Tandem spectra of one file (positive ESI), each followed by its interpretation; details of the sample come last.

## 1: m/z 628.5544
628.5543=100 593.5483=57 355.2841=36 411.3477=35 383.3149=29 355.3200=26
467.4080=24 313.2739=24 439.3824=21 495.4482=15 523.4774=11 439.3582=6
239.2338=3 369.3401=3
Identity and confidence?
Best ion formula, uncertain: C37H74NO6+. A better scan would help confirm this. Retention time: 8.3 min.
Peaks:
  313.2739: C19H37O3+
  355.2841: C21H39O4+
  355.3200: C22H43O3+
  383.3149: C23H43O4+
  411.3477: C25H47O4+
  439.3824: C27H51O4+
  467.4080: C29H55O4+
  495.4482: C34H57NO+•
  523.4774: C36H61NO+•
  628.5543: C37H74NO6+ precursor

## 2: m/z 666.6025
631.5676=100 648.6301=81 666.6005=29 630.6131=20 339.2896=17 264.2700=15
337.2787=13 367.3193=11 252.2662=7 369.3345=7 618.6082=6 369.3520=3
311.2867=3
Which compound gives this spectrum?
C41H80NO5+; most likely C41H76O5 as [M+NH4]+. No structure assigned. Class: Glycerolipids. A better scan would help confirm this. Retention time: 8.6 min.
Peaks:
  264.2700: C18H34N+
  337.2787: C24H35N+•
  339.2896: C21H39O3+
  367.3193: C23H43O3+
  631.5676: C41H75O4+
  666.6005: C41H80NO5+ precursor

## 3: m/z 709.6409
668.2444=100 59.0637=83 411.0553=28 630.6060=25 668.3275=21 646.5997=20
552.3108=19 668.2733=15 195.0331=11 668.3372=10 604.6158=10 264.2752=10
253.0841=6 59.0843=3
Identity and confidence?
Best ion formula, uncertain: C43H85N2O5+. Another ion of the same compound would help confirm this. Retention time: 8.6 min.

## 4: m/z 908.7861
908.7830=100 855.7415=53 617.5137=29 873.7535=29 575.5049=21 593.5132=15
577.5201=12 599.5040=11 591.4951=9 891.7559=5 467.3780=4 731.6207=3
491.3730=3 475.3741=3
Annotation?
Neutral losses: H2O + NH3 to 873.7535. No confident formula. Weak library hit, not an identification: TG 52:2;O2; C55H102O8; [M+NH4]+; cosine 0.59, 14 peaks. Retention time: 8.7 min.

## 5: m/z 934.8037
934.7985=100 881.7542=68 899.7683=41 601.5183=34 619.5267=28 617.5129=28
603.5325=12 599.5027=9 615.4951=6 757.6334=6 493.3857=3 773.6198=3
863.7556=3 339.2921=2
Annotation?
Neutral losses: H2O + NH3 to 899.7683. No confident formula. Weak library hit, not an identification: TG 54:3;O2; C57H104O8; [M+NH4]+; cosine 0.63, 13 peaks. Retention time: 8.7 min.

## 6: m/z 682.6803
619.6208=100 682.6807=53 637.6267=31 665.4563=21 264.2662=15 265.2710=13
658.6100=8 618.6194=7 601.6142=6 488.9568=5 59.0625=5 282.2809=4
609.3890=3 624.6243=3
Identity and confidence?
Neutral losses: C2H7N to 637.6267. Candidate ion formulas, none certain: C47H88NO+ 0.22. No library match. Retention time: 8.7 min.

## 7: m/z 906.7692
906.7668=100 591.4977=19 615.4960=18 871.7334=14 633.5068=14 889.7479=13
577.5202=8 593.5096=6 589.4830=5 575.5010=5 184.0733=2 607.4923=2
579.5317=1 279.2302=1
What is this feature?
Neutral losses: NH3 to 889.7479, H2O + NH3 to 871.7334. No confident formula. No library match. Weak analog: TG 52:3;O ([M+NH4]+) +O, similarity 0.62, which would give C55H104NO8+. Retention time: 8.8 min.

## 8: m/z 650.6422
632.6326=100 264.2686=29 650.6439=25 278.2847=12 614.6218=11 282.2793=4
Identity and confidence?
Tentatively the lipid Cer 42:1;O2 (C42H83NO3, [M+H]+). Retention time: 8.9 min.
Peaks:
  264.2686: C18H34N+
  278.2847: C19H36N+
  282.2793: C18H36NO+
  614.6218: C42H80NO+
  632.6326: C42H82NO2+
  650.6439: C42H84NO3+ precursor

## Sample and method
Species: Homo sapiens
Study design: Serum from breast cancer patients was profiled by untargeted metabolomics and lipidomics before and after 3 months of aromatase inhibitor therapy. Half of the patients stopped treatment within 6 months because of arthralgia; the other half stayed on therapy for at least 24 months without significant arthralgia. The aim is to find the effects of therapy and profile changes linked to symptoms.
Clinical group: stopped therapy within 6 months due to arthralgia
Treatment: before aromatase inhibitor therapy
Method: positive mode
Material: serum
Time: baseline
Dataset: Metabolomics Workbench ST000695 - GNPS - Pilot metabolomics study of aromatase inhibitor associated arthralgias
